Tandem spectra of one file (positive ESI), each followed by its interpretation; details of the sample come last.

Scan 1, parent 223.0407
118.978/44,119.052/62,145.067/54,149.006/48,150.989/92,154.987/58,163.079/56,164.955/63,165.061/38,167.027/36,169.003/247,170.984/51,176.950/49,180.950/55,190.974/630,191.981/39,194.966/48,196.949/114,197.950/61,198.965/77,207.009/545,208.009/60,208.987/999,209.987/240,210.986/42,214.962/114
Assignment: Likely inorganic or metal-containing ion. RT 3.0 min.

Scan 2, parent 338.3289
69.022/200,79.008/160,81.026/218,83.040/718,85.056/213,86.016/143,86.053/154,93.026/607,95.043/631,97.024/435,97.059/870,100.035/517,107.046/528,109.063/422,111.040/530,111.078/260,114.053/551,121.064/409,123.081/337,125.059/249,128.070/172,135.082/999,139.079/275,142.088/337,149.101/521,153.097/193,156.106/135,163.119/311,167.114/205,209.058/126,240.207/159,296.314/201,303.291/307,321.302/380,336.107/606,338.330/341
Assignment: Precursor loses NH3 to 321.302, H2O + NH3 to 303.291. RT 4.4 min.

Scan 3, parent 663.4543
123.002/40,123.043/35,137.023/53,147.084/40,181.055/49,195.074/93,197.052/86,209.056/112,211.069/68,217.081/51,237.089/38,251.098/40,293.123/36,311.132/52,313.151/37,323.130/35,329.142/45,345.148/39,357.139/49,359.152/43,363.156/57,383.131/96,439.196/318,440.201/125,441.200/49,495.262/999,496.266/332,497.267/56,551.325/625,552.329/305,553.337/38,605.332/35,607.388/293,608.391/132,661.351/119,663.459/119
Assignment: The ion is C42H64O4P+. This scan alone may not settle the call. RT 7.3 min.

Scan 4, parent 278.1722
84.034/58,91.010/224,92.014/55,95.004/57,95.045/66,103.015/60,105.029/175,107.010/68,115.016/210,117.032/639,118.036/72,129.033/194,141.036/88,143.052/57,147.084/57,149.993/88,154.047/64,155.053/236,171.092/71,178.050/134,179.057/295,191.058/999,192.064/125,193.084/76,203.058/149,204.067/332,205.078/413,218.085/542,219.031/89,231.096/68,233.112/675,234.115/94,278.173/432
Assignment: Unassigned. RT 3.8 min.

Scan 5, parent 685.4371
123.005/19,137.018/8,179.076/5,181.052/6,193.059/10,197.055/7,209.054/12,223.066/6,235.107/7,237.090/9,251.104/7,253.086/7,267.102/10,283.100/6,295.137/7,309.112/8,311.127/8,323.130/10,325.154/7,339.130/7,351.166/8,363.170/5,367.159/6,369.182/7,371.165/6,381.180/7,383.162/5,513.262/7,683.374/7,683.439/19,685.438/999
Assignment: The ion is C42H63NaO4P+. This ion alone may not settle the call. RT 7.3 min.

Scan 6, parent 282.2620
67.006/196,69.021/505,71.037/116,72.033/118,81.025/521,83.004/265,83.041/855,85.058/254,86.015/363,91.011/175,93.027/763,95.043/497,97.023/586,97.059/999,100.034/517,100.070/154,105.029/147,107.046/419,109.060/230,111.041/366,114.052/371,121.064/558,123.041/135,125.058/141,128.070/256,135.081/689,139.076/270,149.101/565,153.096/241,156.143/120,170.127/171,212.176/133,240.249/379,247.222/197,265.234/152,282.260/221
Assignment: Precursor loses NH3 to 265.234. RT 3.9 min.

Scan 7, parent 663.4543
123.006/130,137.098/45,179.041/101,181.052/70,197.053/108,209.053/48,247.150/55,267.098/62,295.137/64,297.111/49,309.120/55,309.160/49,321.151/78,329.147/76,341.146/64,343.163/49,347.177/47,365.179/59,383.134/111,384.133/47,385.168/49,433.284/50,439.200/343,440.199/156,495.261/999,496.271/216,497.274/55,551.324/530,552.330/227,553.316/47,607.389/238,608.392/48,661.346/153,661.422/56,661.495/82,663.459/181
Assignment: The ion is C42H64O4P+. RT 6.1 min.

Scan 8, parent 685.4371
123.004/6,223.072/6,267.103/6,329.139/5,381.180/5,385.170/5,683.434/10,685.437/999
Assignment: The ion is C42H63NaO4P+. This ion alone may not settle the call. RT 6.6 min.

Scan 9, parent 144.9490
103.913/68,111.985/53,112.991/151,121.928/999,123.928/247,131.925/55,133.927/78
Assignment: Likely inorganic or metal-containing ion. RT 5.0 min.

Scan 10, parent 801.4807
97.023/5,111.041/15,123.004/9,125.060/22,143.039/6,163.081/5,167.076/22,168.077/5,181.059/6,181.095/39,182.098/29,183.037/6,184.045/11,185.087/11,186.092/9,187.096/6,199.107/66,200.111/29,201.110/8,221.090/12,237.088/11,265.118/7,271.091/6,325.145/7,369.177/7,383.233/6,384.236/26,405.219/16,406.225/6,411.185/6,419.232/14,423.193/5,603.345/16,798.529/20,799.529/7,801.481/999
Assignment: No annotation. RT 4.6 min.

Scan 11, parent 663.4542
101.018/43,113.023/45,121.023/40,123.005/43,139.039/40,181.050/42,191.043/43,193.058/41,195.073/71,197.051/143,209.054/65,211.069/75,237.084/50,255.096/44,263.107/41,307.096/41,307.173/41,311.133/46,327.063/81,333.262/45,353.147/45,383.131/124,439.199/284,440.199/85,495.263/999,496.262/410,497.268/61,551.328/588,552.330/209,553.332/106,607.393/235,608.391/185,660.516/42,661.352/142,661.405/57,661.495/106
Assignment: The ion is C42H64O4P+. This scan alone may not settle the call. RT 5.0 min.

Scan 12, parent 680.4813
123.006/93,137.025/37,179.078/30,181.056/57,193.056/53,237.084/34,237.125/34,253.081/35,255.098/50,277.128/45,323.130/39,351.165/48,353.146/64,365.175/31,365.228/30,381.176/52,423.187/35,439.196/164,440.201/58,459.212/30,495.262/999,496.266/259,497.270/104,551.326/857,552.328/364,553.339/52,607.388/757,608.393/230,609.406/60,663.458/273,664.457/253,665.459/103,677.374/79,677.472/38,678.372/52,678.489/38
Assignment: Tentative composition C42H67NO4P+. This scan alone may not settle the call. RT 6.7 min.

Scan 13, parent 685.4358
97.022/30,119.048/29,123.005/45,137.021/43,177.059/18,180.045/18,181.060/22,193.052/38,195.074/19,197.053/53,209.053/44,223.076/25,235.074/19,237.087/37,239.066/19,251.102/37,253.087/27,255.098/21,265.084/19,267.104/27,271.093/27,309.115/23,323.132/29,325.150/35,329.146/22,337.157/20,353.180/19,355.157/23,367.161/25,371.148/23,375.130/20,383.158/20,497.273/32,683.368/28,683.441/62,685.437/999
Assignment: The ion is C42H63NaO4P+. This ion alone may not settle the call. RT 5.3 min.

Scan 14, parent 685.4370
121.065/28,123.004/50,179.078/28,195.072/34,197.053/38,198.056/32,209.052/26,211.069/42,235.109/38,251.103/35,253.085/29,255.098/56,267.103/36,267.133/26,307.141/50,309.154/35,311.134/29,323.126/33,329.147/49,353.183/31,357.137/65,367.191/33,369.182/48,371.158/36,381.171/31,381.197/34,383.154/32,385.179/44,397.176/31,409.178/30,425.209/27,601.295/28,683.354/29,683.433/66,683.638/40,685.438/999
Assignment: The ion is C42H63NaO4P+. This ion alone may not settle the call. RT 4.8 min.

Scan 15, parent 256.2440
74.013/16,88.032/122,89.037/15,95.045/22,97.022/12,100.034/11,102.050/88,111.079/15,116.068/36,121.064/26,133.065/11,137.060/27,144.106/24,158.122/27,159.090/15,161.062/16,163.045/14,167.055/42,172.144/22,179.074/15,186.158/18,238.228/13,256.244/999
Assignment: Unassigned. RT 3.8 min.

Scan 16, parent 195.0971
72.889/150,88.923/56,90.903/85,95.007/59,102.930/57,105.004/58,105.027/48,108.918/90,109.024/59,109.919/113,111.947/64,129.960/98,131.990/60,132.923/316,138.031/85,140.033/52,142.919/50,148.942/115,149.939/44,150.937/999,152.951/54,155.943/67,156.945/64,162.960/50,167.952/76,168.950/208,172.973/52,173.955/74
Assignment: Likely inorganic or metal-containing ion. RT 0.2 min.

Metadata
Mass spectrometer: impact HD
Study design: and exo-metabolomes of different Pseudo-nitzschia multistriata diatom strains were profiled by LC-MS/MS. Cell pellets (endometabolome) and culture medium extracts (exometabolome) from many strains were analysed, together with medium blanks and QC runs.
Preparation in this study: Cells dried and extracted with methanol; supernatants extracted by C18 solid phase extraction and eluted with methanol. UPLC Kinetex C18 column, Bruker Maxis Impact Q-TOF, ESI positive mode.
This injection: run type: pooled QC
Data set: Pseudo-nitzschia multistriata
